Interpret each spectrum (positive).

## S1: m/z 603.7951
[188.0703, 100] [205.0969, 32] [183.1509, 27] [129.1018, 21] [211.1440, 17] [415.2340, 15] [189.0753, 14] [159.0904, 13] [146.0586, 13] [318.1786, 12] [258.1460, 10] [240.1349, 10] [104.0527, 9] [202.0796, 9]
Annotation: No confident match or formula. Retention time: 4.1 min.

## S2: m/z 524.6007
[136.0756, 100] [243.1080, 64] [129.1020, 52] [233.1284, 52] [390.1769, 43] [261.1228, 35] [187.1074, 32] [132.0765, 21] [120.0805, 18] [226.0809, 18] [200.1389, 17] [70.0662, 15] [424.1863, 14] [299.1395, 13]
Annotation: By mass alone: 120.0805 C8H10N+. Commonly read as 120.0805 (phenylalanine immonium), though other structures fit. Retention time: 4.1 min.

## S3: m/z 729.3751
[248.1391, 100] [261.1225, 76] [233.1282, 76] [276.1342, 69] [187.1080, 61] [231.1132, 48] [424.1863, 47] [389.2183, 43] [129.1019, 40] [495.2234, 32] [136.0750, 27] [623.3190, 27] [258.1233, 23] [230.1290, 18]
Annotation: Unknown. Retention time: 4.1 min.

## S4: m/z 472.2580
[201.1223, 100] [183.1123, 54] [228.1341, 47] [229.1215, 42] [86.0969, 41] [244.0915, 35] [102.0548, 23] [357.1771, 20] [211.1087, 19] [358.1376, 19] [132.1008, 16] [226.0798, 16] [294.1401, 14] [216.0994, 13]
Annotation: By mass alone: 102.0548 C4H8NO2+, 86.0969 C5H12N+. Commonly read as 86.0969 (leucine or isoleucine immonium), though other structures fit. Retention time: 4.1 min.

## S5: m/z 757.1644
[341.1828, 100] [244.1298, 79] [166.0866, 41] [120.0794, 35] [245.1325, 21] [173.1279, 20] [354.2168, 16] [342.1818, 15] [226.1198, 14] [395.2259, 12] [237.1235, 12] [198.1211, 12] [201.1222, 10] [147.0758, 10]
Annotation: Unknown. Retention time: 4.1 min.

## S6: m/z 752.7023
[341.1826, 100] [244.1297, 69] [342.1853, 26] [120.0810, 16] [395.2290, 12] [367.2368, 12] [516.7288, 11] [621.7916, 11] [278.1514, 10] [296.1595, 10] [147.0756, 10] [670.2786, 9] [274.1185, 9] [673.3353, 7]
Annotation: By mass alone: 120.0810 C8H10N+. Commonly read as 120.0810 (phenylalanine immonium), though other structures fit. Retention time: 4.2 min.

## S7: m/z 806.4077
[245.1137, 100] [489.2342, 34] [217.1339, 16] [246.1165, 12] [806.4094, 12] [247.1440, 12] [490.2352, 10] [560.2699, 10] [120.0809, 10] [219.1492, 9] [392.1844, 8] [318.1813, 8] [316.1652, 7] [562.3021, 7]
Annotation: Tentatively CC(NC(=O)C(NC(=O)C(N)Cc1ccccc1)C(C)C)C(=O)N1CCCC1C(=O)NC(Cc1ccccc1)C(=O)N1CCCC1C(=O)NC(CCC(=O)O)C(=O)O or a related isomer (C41H55N7O10, [M+H]+). Class: Carboxylic acids and derivatives. (p = 0.60). Retention time: 4.2 min.
Ranked candidates for C41H55N7O10 [M+H]+: CC(NC(=O)C(NC(=O)C(N)Cc1ccccc1)C(C)C)C(=O)N1CCCC1C(=O)NC(Cc1ccccc1)C(=O)N1CCCC1C(=O)NC(CCC(=O)O)C(=O)O (0.60) | none of these (0.40)
Peak assignments: 120.0809: C8H10N+ | 217.1339: C13H17N2O+ | 219.1492: C13H19N2O+ | 245.1137: C10H17N2O5+ | 247.1440: C14H19N2O2+ | 318.1813: C17H24N3O3+ | 560.2699: C22H38N7O10+ | 806.4094: C41H56N7O10+ precursor

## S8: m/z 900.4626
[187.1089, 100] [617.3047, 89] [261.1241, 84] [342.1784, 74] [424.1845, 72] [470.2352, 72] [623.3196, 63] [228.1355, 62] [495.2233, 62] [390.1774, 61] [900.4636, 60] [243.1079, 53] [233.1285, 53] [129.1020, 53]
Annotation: No confident match or formula. Retention time: 4.2 min.

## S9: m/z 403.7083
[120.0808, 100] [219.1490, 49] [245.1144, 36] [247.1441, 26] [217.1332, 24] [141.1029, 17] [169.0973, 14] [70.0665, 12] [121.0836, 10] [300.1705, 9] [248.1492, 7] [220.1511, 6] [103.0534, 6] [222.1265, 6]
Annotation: By mass alone: 141.1029 C7H13N2O+, 120.0808 C8H10N+. Commonly read as 120.0808 (phenylalanine immonium), though other structures fit. Retention time: 4.2 min.

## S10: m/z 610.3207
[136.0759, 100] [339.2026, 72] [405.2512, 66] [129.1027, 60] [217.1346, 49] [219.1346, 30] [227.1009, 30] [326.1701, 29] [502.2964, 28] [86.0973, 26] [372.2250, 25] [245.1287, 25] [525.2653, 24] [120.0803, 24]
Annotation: By mass alone: 136.0759 C8H10NO+, 129.1027 C6H13N2O+, 120.0803 C8H10N+, 86.0973 C5H12N+. Commonly read as 136.0759 (tyrosine immonium), 120.0803 (phenylalanine immonium), 86.0973 (leucine or isoleucine immonium), though other structures fit. Retention time: 4.2 min.

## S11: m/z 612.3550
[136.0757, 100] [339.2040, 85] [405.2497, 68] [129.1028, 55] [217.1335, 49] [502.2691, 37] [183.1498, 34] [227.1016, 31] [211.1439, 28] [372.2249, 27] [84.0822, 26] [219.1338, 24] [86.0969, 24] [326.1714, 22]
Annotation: By mass alone: 129.1028 C6H13N2O+, 86.0969 C5H12N+. Commonly read as 86.0969 (leucine or isoleucine immonium), though other structures fit. Retention time: 4.2 min.

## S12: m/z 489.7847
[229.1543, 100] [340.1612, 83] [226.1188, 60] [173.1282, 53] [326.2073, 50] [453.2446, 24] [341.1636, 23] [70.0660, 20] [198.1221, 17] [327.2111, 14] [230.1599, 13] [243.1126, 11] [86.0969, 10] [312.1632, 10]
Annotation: By mass alone: 86.0969 C5H12N+, 70.0660 C4H8N+. Commonly read as 70.0660 (proline immonium), though other structures fit. Retention time: 4.2 min.

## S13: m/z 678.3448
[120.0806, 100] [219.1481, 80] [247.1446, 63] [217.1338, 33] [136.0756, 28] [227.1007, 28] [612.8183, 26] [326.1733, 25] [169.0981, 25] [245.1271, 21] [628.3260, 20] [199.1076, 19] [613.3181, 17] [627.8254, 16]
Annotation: By mass alone: 120.0806 C8H10N+. Commonly read as 120.0806 (phenylalanine immonium), though other structures fit. Retention time: 4.2 min.

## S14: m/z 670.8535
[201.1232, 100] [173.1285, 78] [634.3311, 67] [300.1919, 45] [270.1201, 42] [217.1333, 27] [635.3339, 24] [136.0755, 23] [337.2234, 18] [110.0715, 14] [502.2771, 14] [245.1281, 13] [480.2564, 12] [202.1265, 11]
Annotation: By mass alone: 110.0715 C5H8N3+. Retention time: 4.2 min.

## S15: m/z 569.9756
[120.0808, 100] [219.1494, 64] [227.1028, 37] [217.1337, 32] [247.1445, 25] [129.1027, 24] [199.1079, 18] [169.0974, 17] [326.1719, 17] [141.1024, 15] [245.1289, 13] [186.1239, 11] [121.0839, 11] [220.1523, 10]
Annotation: By mass alone: 141.1024 C7H13N2O+, 129.1027 C6H13N2O+, 120.0808 C8H10N+. Commonly read as 120.0808 (phenylalanine immonium), though other structures fit. Retention time: 4.3 min.

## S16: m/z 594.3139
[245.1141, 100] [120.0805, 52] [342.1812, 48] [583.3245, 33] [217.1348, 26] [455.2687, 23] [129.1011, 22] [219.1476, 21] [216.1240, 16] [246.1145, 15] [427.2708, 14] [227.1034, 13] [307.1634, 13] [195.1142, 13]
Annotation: By mass alone: 120.0805 C8H10N+. Commonly read as 120.0805 (phenylalanine immonium), though other structures fit. Retention time: 4.3 min.

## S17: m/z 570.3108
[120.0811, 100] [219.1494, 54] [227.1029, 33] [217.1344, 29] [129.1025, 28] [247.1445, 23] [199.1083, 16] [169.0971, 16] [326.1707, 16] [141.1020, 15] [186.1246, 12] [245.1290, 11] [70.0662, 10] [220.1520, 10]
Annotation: By mass alone: 129.1025 C6H13N2O+, 120.0811 C8H10N+. Commonly read as 120.0811 (phenylalanine immonium), though other structures fit. Retention time: 4.3 min.

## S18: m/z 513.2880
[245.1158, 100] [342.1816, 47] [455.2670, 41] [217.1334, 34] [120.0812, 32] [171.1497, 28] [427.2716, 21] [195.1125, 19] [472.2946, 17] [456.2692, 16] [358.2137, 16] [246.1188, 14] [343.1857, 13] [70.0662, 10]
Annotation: By mass alone: 171.1497 C9H19N2O+, 120.0812 C8H10N+. Commonly read as 120.0812 (phenylalanine immonium), though other structures fit. Retention time: 4.3 min.

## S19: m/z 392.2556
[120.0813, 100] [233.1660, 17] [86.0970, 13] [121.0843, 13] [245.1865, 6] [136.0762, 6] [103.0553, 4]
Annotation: Tentatively Phe-Leu-Ile, CCC(C)C(NC(=O)C(CC(C)C)NC(=O)C(N)Cc1ccccc1)C(=O)O or a related isomer (C21H33N3O4, [M+H]+). Class: Polypeptides. (p = 0.53). Retention time: 4.3 min.
Peak assignments: 86.0970: C5H12N+ | 103.0553: C8H7+ | 120.0813: C8H10N+ | 136.0762: C8H10NO+ | 233.1660: C14H21N2O+ | 245.1865: C12H25N2O3+

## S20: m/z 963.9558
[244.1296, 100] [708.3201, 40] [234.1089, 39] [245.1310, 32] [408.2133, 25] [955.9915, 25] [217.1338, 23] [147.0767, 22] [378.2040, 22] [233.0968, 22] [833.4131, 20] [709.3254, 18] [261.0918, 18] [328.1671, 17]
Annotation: By mass alone: 147.0767 C5H11N2O3+. Retention time: 4.3 min.

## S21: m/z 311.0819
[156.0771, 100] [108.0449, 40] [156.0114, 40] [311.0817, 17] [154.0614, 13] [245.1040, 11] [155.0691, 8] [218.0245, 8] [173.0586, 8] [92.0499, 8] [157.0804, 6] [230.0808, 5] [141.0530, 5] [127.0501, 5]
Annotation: [M+H]+ of C12H14N4O4S, probably Sulfadimethoxine, COc1cc(NS(=O)(=O)c2ccc(N)cc2)nc(OC)n1. Class: Benzene and substituted derivatives. (p = 0.79). Retention time: 4.3 min.
Ranked candidates for C12H14N4O4S [M+H]+: Sulfadimethoxine, COc1cc(NS(=O)(=O)c2ccc(N)cc2)nc(OC)n1 (0.79) | sulphamoprine, COc1cc(OC)nc(NS(=O)(=O)c2ccc(N)cc2)n1 (0.09) | Sulfadoxine, COc1ncnc(NS(=O)(=O)c2ccc(N)cc2)c1OC (0.05) | none of these (0.07)
Peak assignments: 92.0499: C6H6N+ | 108.0449: C6H6NO+ | 127.0501: C5H7N2O2+ | 154.0614: C6H8N3O2+ | 156.0114: C6H6NO2S+ | 156.0771: C6H10N3O2+ | 218.0245: C6H8N3O4S+ loss of C6H7N | 245.1040: C12H13N4O2+ loss of H2O2S | 311.0817: C12H15N4O4S+ precursor

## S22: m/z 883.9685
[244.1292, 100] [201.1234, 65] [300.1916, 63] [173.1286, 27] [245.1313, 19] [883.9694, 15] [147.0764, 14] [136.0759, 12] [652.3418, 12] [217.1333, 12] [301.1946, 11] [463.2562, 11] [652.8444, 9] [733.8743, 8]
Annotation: By mass alone: 147.0764 C5H11N2O3+, 136.0759 C8H10NO+. Retention time: 4.4 min.

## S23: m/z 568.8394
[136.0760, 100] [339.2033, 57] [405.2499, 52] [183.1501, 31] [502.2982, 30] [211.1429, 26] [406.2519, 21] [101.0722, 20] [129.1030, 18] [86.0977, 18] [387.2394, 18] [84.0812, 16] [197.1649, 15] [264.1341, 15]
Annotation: By mass alone: 136.0760 C8H10NO+, 129.1030 C6H13N2O+, 84.0812 C5H10N+. Commonly read as 136.0760 (tyrosine immonium), 84.0812 (lysine or pipecolate immonium), though other structures fit. Retention time: 4.4 min.

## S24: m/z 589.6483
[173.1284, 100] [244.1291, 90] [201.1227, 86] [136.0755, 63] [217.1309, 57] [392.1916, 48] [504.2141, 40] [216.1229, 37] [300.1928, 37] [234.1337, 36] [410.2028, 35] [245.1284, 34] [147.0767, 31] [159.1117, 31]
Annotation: By mass alone: 147.0767 C5H11N2O3+. Retention time: 4.4 min.

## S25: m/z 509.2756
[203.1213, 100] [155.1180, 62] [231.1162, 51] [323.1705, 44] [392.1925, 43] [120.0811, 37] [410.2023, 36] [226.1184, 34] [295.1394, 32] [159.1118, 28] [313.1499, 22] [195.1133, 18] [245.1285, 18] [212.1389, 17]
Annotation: By mass alone: 120.0811 C8H10N+. Commonly read as 120.0811 (phenylalanine immonium), though other structures fit. Retention time: 4.4 min.

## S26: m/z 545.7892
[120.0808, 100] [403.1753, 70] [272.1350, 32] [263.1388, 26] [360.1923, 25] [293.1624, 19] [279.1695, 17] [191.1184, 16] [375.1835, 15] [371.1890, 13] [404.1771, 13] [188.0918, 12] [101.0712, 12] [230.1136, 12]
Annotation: By mass alone: 120.0808 C8H10N+, 101.0712 C4H9N2O+. Commonly read as 120.0808 (phenylalanine immonium), though other structures fit. Retention time: 4.4 min.

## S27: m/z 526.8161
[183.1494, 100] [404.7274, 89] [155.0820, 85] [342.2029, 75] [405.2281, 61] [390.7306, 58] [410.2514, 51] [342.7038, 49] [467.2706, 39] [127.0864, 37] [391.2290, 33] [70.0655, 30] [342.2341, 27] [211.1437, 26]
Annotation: By mass alone: 155.0820 C7H11N2O2+, 70.0655 C4H8N+. Commonly read as 70.0655 (proline immonium), though other structures fit. Retention time: 4.4 min.

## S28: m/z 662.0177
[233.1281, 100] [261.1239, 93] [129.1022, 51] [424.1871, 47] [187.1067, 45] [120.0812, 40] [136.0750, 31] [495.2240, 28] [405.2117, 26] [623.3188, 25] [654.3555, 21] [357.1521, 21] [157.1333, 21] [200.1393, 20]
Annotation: By mass alone: 120.0812 C8H10N+. Commonly read as 120.0812 (phenylalanine immonium), though other structures fit. Retention time: 4.4 min.

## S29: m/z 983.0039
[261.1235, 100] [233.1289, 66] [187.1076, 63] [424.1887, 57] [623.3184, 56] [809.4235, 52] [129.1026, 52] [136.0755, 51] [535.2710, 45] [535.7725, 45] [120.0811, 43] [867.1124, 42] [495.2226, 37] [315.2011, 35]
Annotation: By mass alone: 129.1026 C6H13N2O+, 120.0811 C8H10N+. Commonly read as 120.0811 (phenylalanine immonium), though other structures fit. Retention time: 4.4 min.

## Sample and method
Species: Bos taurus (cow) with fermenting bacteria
Mass spectrometer: maXis
Sample metadata: method: C18 reverse phase, positive ESI, maXis Impact; material: yogurt; extract: ethanol-water (19:1); brand: Sun Valley Dairy
Study: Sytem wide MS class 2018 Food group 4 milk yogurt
